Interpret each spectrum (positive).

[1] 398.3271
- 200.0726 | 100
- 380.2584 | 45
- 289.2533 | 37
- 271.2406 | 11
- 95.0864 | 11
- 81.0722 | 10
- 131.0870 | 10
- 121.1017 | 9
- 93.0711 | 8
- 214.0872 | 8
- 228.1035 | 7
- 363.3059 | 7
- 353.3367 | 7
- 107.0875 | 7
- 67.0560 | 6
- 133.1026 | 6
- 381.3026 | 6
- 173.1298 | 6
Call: Ion formula probably C23H44NO4+. tR 521 s.

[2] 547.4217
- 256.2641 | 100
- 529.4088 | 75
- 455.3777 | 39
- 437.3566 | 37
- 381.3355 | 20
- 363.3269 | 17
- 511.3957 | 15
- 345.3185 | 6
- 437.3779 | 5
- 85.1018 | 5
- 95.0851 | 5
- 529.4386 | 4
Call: Composition C30H59O8+; not identified further. Much of the strong signal is not assigned to this ion. tR 521 s.

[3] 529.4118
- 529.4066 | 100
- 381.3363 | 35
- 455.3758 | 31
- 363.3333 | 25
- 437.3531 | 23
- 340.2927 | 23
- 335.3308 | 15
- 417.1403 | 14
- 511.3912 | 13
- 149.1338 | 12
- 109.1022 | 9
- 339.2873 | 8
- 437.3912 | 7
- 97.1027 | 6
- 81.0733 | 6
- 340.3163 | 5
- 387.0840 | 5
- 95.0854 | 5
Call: Ion formula probably C30H57O7+. A better scan would help confirm this. tR 520 s.

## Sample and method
Source given for the study: unidentified soil organisms
MS platform: TripleTOF 5600
Material: soil
Method: positive mode, TripleTOF 5600
Data set: Nitrogen deposition soil samples
